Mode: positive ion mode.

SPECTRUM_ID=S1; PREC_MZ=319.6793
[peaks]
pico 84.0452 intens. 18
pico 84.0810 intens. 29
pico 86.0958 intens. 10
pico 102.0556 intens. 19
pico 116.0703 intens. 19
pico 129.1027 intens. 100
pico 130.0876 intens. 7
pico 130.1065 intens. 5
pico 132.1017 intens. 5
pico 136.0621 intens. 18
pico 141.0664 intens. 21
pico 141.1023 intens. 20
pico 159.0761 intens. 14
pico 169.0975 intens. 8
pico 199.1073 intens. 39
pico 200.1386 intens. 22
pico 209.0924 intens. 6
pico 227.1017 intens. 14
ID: Fragments with one fitting formula: 116.0703 C5H10NO2+, 84.0810 C5H10N+. Commonly read as 84.0810 (lysine or pipecolate immonium), though other structures fit. No confident formula. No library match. RT = 181 s

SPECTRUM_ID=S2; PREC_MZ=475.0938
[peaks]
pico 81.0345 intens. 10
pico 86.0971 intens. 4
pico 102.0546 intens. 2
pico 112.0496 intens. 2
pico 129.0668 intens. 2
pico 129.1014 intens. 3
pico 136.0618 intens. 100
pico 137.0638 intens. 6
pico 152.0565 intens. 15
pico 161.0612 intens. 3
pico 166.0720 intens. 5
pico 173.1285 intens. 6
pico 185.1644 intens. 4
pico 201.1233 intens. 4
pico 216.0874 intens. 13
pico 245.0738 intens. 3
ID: Fragments with one fitting formula: 173.1285 C8H17N2O2+, 136.0618 C5H6N5+. Commonly read as 136.0618 (protonated adenine), though other structures fit. No confident formula. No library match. RT = 182 s

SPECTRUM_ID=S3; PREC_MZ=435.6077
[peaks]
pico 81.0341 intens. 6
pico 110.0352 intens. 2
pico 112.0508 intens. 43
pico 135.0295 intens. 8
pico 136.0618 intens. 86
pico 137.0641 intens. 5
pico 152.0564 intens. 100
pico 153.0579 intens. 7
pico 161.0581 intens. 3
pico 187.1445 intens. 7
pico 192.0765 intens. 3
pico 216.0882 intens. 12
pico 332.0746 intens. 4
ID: Fragments with one fitting formula: 136.0618 C5H6N5+, 112.0508 C4H6N3O+. Commonly read as 136.0618 (protonated adenine), though other structures fit. No confident formula. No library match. RT = 183 s

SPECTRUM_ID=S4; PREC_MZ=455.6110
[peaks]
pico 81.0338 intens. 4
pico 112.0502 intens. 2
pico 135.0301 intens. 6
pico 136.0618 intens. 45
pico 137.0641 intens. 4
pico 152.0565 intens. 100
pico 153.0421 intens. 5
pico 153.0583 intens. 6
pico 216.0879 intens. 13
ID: Fragments with one fitting formula: 136.0618 C5H6N5+, 135.0301 C5H3N4O+. Commonly read as 136.0618 (protonated adenine), though other structures fit. No confident formula. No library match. RT = 184 s

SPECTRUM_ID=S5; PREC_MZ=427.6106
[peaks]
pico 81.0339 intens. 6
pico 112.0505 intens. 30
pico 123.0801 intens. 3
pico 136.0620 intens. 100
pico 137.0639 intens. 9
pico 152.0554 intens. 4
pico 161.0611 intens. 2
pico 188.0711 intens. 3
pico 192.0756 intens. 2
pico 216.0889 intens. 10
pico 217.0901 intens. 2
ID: Fragments with one fitting formula: 136.0620 C5H6N5+, 112.0505 C4H6N3O+, 81.0339 C5H5O+. Commonly read as 136.0620 (protonated adenine), though other structures fit. No confident formula. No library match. RT = 185 s

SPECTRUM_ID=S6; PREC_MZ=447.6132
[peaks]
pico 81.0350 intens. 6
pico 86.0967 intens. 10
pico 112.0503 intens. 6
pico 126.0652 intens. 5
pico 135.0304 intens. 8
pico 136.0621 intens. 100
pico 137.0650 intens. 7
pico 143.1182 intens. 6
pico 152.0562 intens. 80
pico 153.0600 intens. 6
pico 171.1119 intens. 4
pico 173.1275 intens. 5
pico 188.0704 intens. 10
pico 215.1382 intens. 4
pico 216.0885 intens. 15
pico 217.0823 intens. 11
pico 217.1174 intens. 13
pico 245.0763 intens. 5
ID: Fragments with one fitting formula: 143.1182 C7H15N2O+, 136.0621 C5H6N5+, 135.0304 C5H3N4O+, 112.0503 C4H6N3O+, 86.0967 C5H12N+. Commonly read as 136.0621 (protonated adenine), though other structures fit. No confident formula. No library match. RT = 186 s

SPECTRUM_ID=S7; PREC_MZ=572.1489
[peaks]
pico 81.0342 intens. 12 "C5H5O+"
pico 112.0506 intens. 18 "C4H6N3O+"
pico 127.0494 intens. 2
pico 135.0303 intens. 4 "C5H3N4O+"
pico 136.0616 intens. 12 "C5H6N5+"
pico 152.0567 intens. 100 "C5H6N5O+"
pico 153.0587 intens. 7
pico 161.0588 intens. 3
pico 207.0762 intens. 5
pico 213.0885 intens. 2
pico 216.0887 intens. 3
pico 305.0559 intens. 2
ID: Tentatively Cc1cn(C2CC(O)C(COP(=O)(O)OC3CC(n4cnc5c(=O)[nH]c(N)nc54)OC3CO)O2)c(=O)[nH]c1=O or a related isomer (C20H26N7O11P, [M+H]+). RT = 190 s.
Possible structures for C20H26N7O11P [M+H]+ (probability): 14% Cc1cn(C2CC(O)C(COP(=O)(O)OC3CC(n4cnc5c(=O)[nH]c(N)nc54)OC3CO)O2)c(=O)[nH]c1=O; 13% Cc1cn(C2CC(OP(=O)(O)OCC3OC(n4cnc5c(=O)[nH]c(N)nc54)CC3O)C(CO)O2)c(=O)[nH]c1=O; 73% other

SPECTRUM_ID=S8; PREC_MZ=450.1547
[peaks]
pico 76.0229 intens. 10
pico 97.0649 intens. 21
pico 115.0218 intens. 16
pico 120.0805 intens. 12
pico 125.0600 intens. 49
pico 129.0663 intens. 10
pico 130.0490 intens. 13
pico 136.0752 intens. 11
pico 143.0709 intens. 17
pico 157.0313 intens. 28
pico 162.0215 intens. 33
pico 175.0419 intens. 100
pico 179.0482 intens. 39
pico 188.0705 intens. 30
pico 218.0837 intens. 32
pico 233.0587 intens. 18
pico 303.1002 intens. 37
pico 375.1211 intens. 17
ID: Fragments with one fitting formula: 129.0663 C5H9N2O2+, 125.0600 C7H9O2+, 120.0805 C8H10N+, 97.0649 C6H9O+. No confident formula. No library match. RT = 193 s

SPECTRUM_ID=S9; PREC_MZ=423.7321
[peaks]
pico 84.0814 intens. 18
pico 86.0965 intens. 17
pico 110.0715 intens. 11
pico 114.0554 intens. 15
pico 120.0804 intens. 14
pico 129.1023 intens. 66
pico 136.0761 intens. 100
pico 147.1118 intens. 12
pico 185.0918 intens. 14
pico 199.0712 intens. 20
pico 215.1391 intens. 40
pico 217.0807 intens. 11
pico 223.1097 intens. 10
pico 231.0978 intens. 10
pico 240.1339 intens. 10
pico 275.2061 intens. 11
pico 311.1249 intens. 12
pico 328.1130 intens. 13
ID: Fragments with one fitting formula: 136.0761 C8H10NO+, 129.1023 C6H13N2O+, 120.0804 C8H10N+, 114.0554 C5H8NO2+, 110.0715 C5H8N3+, 86.0965 C5H12N+. Commonly read as 136.0761 (tyrosine immonium), 86.0965 (leucine or isoleucine immonium), though other structures fit. No confident formula. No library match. RT = 195 s

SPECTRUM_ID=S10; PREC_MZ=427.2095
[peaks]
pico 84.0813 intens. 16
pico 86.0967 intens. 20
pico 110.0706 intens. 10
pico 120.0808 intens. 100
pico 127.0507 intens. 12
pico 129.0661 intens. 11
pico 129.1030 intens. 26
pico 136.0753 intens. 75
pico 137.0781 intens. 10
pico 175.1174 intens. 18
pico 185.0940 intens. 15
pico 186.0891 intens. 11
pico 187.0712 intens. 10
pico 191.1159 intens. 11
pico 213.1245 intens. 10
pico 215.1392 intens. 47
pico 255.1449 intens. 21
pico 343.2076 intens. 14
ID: Fragments with one fitting formula: 136.0753 C8H10NO+, 129.0661 C5H9N2O2+, 127.0507 C5H7N2O2+, 120.0808 C8H10N+, 86.0967 C5H12N+, 84.0813 C5H10N+. Commonly read as 136.0753 (tyrosine immonium), 120.0808 (phenylalanine immonium), 86.0967 (leucine or isoleucine immonium), though other structures fit. No confident formula. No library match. RT = 196 s

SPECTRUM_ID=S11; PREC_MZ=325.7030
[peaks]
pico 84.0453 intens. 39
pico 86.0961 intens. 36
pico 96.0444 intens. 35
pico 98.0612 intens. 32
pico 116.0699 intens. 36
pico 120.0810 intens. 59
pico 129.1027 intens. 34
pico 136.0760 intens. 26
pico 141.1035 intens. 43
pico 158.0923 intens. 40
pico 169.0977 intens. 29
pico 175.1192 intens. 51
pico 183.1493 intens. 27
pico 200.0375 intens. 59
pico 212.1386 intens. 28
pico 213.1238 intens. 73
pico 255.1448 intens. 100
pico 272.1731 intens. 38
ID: Fragments with one fitting formula: 120.0810 C8H10N+, 96.0444 C5H6NO+, 86.0961 C5H12N+. Commonly read as 120.0810 (phenylalanine immonium), 86.0961 (leucine or isoleucine immonium), though other structures fit. No confident formula. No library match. RT = 199 s

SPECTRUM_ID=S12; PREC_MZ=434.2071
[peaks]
pico 86.0970 intens. 25 "C5H12N+"
pico 110.0715 intens. 29 "C5H8N3+"
pico 129.1020 intens. 37 "C6H13N2O+"
pico 140.0732 intens. 36
pico 141.0664 intens. 29 "C6H9N2O2+"
pico 147.1129 intens. 25 "C6H15N2O2+"
pico 150.0574 intens. 34
pico 168.0758 intens. 68
pico 183.1492 intens. 35 "C10H19N2O+"
pico 185.0931 intens. 28 "C8H13N2O3+"
pico 186.0865 intens. 44 "C7H12N3O3+"
pico 203.1022 intens. 100 "C8H15N2O4+"
pico 211.1429 intens. 31 "C9H17N5O+•"
pico 231.0966 intens. 44 "C7H13N5O4+•"
pico 240.1346 intens. 25 "C11H18N3O3+"
pico 244.1650 intens. 68 "C11H22N3O3+"
pico 325.1869 intens. 36 "C15H25N4O4+"
pico 358.2091 intens. 25 "C15H28N5O5+ (loss of C2H4OS)"
ID: C17H32N5O6S+; most likely C17H31N5O6S as [M+H]+. No structure assigned. A better scan would help confirm this. RT = 200 s.
Possible structures for C17H31N5O6S [M+H]+ (probability): 16% CSCCC(NC(=O)C(NC(=O)CNC(=O)C(N)CCC(N)=O)C(C)C)C(=O)O (in silico); 84% other

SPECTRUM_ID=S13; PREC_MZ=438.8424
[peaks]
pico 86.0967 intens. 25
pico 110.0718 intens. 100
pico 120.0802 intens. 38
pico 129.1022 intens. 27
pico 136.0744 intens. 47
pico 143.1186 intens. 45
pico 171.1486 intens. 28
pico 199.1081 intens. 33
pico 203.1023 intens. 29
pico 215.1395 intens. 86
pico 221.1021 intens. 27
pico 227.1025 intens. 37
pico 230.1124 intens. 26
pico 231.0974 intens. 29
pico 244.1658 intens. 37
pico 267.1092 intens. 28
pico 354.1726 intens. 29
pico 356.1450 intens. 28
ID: Fragments with one fitting formula: 129.1022 C6H13N2O+, 110.0718 C5H8N3+, 86.0967 C5H12N+. Commonly read as 110.0718 (histidine immonium), though other structures fit. No confident formula. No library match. RT = 200 s

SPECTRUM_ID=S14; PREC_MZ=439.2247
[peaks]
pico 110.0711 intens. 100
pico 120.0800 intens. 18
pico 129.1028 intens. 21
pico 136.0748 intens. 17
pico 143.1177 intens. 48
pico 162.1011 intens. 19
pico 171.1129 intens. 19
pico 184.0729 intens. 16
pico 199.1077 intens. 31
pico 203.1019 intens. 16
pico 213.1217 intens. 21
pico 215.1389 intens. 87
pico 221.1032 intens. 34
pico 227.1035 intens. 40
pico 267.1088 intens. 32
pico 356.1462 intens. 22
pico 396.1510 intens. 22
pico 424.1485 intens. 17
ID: Fragments with one fitting formula: 171.1129 C8H15N2O2+, 143.1177 C7H15N2O+, 129.1028 C6H13N2O+, 110.0711 C5H8N3+. Commonly read as 110.0711 (histidine immonium), though other structures fit. No confident formula. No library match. RT = 201 s

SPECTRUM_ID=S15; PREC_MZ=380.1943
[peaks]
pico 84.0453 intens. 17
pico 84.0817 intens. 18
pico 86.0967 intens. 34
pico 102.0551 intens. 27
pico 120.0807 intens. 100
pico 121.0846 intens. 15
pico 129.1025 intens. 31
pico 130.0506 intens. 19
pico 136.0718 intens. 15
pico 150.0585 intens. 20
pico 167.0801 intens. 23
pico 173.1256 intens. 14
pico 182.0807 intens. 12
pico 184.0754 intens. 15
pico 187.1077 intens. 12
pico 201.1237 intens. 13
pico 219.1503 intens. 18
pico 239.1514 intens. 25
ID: Fragments with one fitting formula: 129.1025 C6H13N2O+, 120.0807 C8H10N+, 102.0551 C4H8NO2+, 86.0967 C5H12N+. Commonly read as 120.0807 (phenylalanine immonium), though other structures fit. No confident formula. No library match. RT = 202 s

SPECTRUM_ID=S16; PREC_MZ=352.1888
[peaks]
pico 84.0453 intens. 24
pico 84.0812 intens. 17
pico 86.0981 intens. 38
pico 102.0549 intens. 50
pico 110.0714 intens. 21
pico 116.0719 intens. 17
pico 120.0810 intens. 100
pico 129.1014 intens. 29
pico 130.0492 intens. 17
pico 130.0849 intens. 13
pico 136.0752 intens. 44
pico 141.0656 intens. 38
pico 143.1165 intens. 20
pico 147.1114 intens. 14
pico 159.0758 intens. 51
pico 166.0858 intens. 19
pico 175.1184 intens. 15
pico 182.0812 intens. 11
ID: Fragments with one fitting formula: 141.0656 C6H9N2O2+, 120.0810 C8H10N+, 110.0714 C5H8N3+, 102.0549 C4H8NO2+, 84.0812 C5H10N+. Commonly read as 120.0810 (phenylalanine immonium), 110.0714 (histidine immonium), 84.0812 (lysine or pipecolate immonium), though other structures fit. No confident formula. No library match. RT = 202 s

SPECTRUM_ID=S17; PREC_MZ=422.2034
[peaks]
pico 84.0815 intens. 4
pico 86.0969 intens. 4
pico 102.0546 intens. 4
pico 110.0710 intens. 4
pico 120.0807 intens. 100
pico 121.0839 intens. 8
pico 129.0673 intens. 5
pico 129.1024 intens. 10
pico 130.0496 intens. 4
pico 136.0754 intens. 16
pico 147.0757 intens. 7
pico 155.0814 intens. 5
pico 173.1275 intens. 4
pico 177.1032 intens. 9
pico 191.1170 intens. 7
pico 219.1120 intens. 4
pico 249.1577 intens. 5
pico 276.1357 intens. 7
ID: Fragments with one fitting formula: 136.0754 C8H10NO+, 129.1024 C6H13N2O+, 120.0807 C8H10N+. Commonly read as 136.0754 (tyrosine immonium), 120.0807 (phenylalanine immonium), though other structures fit. Ranked ion formulas (unconfirmed): C19H28N5O6+ 0.14. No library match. RT = 203 s

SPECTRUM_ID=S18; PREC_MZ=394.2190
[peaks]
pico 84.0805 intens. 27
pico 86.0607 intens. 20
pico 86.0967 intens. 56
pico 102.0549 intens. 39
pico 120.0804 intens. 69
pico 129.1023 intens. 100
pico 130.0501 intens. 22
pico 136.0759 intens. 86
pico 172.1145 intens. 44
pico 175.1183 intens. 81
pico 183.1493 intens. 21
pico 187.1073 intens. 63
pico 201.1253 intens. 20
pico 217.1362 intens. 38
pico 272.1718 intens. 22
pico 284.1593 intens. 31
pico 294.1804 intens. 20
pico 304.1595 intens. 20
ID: Fragments with one fitting formula: 136.0759 C8H10NO+, 130.0501 C5H8NO3+, 129.1023 C6H13N2O+, 120.0804 C8H10N+, 102.0549 C4H8NO2+, 86.0967 C5H12N+, 84.0805 C5H10N+. Commonly read as 136.0759 (tyrosine immonium), 120.0804 (phenylalanine immonium), 86.0967 (leucine or isoleucine immonium), though other structures fit. No confident formula. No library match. RT = 203 s

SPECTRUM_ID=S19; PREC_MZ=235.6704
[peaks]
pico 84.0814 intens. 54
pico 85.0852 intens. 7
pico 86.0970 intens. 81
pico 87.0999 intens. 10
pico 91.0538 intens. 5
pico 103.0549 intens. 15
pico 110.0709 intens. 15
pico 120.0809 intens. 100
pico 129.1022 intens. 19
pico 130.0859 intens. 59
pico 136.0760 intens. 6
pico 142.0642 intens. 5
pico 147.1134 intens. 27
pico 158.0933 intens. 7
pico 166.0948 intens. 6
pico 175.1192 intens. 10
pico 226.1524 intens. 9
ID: No confident formula. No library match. RT = 205 s

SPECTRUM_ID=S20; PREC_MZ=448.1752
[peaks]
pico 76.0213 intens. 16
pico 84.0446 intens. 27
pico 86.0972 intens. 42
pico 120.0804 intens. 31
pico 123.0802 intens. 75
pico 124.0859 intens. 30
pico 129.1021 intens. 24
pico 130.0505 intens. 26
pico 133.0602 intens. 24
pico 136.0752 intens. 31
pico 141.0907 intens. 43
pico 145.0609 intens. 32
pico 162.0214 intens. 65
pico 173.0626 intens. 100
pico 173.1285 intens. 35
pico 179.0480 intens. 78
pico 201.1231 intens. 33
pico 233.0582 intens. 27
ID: Fragments with one fitting formula: 173.1285 C8H17N2O2+, 145.0609 C5H9N2O3+, 141.0907 C8H13O2+, 129.1021 C6H13N2O+, 123.0802 C8H11O+, 120.0804 C8H10N+, 84.0446 C4H6NO+. Commonly read as 120.0804 (phenylalanine immonium), 84.0446 (glutamate or glutamine fragment), though other structures fit. No confident formula. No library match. RT = 209 s

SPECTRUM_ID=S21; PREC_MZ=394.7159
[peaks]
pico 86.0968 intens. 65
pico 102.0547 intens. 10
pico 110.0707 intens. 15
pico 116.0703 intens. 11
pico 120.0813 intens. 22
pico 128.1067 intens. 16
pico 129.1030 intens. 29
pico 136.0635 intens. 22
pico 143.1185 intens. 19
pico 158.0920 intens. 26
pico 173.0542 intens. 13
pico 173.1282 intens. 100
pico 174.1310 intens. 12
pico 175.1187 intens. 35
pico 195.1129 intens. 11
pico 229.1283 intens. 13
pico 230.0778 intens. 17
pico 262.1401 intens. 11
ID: Fragments with one fitting formula: 173.1282 C8H17N2O2+, 128.1067 C7H14NO+, 120.0813 C8H10N+, 116.0703 C5H10NO2+, 102.0547 C4H8NO2+, 86.0968 C5H12N+. Commonly read as 120.0813 (phenylalanine immonium), though other structures fit. No confident formula. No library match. RT = 211 s

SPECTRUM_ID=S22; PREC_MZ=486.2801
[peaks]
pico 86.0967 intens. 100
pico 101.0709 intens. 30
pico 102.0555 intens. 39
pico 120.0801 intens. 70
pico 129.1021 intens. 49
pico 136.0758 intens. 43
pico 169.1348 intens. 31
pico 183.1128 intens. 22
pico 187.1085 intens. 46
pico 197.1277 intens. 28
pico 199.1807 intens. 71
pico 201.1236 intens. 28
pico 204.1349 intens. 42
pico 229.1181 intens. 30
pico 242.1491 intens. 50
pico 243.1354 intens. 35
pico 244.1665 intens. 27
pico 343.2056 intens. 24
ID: Fragments with one fitting formula: 136.0758 C8H10NO+, 129.1021 C6H13N2O+, 102.0555 C4H8NO2+, 101.0709 C4H9N2O+, 86.0967 C5H12N+. Commonly read as 136.0758 (tyrosine immonium), 86.0967 (leucine or isoleucine immonium), though other structures fit. No confident formula. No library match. RT = 213 s

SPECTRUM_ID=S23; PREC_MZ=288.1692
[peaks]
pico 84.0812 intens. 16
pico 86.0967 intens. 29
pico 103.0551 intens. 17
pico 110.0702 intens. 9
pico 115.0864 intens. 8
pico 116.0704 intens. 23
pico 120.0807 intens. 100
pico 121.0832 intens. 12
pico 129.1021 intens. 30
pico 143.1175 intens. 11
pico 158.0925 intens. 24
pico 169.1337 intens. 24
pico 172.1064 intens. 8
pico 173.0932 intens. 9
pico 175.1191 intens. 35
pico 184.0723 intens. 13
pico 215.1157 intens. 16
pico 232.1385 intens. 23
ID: Fragments with one fitting formula: 169.1337 C9H17N2O+, 158.0925 C6H12N3O2+, 143.1175 C7H15N2O+, 129.1021 C6H13N2O+, 120.0807 C8H10N+, 116.0704 C5H10NO2+, 115.0864 C5H11N2O+, 86.0967 C5H12N+, 84.0812 C5H10N+. Commonly read as 120.0807 (phenylalanine immonium), 84.0812 (lysine or pipecolate immonium), though other structures fit. No confident formula. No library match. RT = 214 s

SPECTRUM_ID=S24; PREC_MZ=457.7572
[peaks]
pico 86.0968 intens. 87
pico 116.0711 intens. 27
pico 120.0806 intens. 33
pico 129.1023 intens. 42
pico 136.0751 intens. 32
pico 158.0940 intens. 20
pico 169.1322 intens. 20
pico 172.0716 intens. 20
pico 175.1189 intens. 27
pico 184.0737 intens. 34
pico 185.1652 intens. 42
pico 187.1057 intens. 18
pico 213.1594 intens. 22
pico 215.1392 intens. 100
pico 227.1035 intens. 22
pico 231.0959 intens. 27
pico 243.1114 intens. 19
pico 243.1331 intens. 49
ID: Fragments with one fitting formula: 172.0716 C6H10N3O3+, 129.1023 C6H13N2O+, 120.0806 C8H10N+, 116.0711 C5H10NO2+, 86.0968 C5H12N+. Commonly read as 120.0806 (phenylalanine immonium), though other structures fit. No confident formula. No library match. RT = 215 s

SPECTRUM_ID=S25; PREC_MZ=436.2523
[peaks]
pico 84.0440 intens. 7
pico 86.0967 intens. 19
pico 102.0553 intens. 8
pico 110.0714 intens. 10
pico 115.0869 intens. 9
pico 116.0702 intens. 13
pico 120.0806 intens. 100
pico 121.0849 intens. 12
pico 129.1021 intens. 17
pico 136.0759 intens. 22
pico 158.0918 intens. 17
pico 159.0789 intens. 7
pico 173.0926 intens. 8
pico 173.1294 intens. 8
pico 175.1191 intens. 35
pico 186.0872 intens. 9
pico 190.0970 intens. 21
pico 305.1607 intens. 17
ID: Fragments with one fitting formula: 173.0926 C7H13N2O3+, 136.0759 C8H10NO+, 129.1021 C6H13N2O+, 120.0806 C8H10N+, 116.0702 C5H10NO2+, 115.0869 C5H11N2O+, 110.0714 C5H8N3+, 102.0553 C4H8NO2+, 86.0967 C5H12N+, 84.0440 C4H6NO+. Commonly read as 136.0759 (tyrosine immonium), 120.0806 (phenylalanine immonium), 86.0967 (leucine or isoleucine immonium), though other structures fit. No confident formula. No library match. RT = 215 s

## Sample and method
Source: Kyphosus vaigiensis
Mass spectrometer: maXis
Preparation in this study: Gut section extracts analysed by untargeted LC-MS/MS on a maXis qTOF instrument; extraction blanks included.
Run details: setting: farmed; material: gut (foregut or midgut); treatment: mixed Sargassum and Gracilaria diet
Title: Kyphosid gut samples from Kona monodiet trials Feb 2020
